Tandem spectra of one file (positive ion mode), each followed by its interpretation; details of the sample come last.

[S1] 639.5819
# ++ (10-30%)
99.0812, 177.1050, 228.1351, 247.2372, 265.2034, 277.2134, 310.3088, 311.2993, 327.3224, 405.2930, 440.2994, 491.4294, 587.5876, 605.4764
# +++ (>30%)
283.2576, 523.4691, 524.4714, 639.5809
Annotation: Fragments with one fitting formula: 99.0812 C6H11O+. Elutes at 10.1 min.

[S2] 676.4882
# ++ (10-30%)
150.0559, 184.0697, 184.1320 [C10H18NO2+], 198.0121, 237.2234, 265.1699, 265.2508 [C18H33O+], 297.2357, 333.1963, 337.2728 [C21H37O3+], 365.1373, 510.4528 [C31H60NO4+], 532.4392, 602.2764, 630.4279, 673.4692
# +++ (>30%)
535.4686 [C34H63O4+], 536.4757 [C30H67NO4P+]
Annotation: Ion formula probably C36H71NO8P+. Likely class: Glycerophospholipids. Confidence 0.74. Elutes at 8.3 min.

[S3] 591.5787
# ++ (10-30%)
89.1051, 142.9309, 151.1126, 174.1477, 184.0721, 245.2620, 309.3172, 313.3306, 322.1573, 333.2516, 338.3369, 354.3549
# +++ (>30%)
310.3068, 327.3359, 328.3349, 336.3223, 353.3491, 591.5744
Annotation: Fragments with one fitting formula: 151.1126 C10H15O+. Formula candidates: C38H75N2O2+ 0.25. Elutes at 10.0 min.

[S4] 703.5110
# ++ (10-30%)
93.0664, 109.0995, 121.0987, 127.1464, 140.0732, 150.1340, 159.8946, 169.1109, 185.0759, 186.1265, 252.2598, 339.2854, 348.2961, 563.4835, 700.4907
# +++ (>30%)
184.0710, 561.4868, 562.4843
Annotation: Ion formula C38H73NO8P+; adduct and structure open. The selected precursor is its M+1 isotope peak. Confidence 0.90. Elutes at 9.2 min.

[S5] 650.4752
# ++ (10-30%)
85.0977, 109.0946, 111.1103, 122.9300, 123.1135, 168.0552, 184.0724, 185.0911, 219.1389 [C14H19O2+], 232.9091, 254.2456 [C16H32NO+], 266.1358, 420.2467 [C20H39NO6P+], 511.4686 [C32H63O4+], 548.1035, 647.4500
# +++ (>30%)
509.4535 [C32H61O4+], 510.4617
Annotation: Ion formula probably C34H69NO8P+. Likely class: Glycerophospholipids. Confidence 0.81. Elutes at 7.4 min.

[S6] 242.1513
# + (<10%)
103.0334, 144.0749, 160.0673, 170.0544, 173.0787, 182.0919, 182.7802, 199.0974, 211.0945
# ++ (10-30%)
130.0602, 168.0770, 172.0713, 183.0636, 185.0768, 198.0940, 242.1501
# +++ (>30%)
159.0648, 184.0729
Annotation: Not annotated. Elutes at 5.3 min.

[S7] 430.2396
# + (<10%)
79.0490, 85.0224, 94.0083, 111.0850, 123.1142, 124.1163, 125.0593 [C7H9O2+], 158.1220, 177.0872, 217.0922, 336.1236, 343.2239, 413.1567
# ++ (10-30%)
99.0428 [C5H7O2+], 115.0387 [C5H7O3+], 159.0607, 242.1404
# +++ (>30%)
216.1204 [C10H18NO4+]
Annotation: [M+H]+ of C21H35NO8; best candidate, uncertain: COC(=O)CCC(=O)OCCN1C(C)(C)CC(OC(=O)CCC(=O)OC)CC1(C)C. A better scan would help confirm this. Confidence 0.63. Elutes at 3.7 min.
Structure candidates for C21H35NO8 [M+H]+, most likely first: COC(=O)CCC(=O)OCCN1C(C)(C)CC(OC(=O)CCC(=O)OC)CC1(C)C (0.63); none of these (0.37)

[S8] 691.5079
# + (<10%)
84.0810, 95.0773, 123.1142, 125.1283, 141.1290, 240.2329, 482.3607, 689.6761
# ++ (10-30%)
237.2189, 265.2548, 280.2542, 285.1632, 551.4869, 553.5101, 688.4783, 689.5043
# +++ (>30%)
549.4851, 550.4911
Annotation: Mass differences fit C2H8NO4P to 550.4911. Fragments with one fitting formula: 84.0810 C5H10N+. Elutes at 11.2 min.

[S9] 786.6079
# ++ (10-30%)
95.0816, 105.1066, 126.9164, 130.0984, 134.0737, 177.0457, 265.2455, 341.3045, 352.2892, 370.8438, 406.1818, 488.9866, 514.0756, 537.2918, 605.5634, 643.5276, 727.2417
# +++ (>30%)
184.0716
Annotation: Ion formula probably C44H85NO8P+. A better scan would help confirm this. Elutes at 6.3 min.

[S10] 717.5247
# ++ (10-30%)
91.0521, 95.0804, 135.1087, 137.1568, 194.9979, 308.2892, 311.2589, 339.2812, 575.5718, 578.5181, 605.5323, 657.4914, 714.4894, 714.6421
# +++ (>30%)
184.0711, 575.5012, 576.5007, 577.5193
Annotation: Ion formula probably C39H75NO8P+. The selected precursor is its M+1 isotope peak. Confidence 0.79. Elutes at 11.2 min.

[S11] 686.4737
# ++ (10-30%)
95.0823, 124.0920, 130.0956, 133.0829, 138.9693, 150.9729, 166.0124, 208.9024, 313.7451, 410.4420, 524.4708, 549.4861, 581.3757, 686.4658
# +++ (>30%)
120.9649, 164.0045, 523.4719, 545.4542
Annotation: Ion formula probably C35H70NNaO8P+. Elutes at 12.4 min.

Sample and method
Organism listed for the study: Homo sapiens
MS platform: maXis
Preparation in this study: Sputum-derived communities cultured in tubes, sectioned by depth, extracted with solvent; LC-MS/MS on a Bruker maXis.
This injection: material: sputum culture section
Dataset: 3D WinCF Tubes
Repository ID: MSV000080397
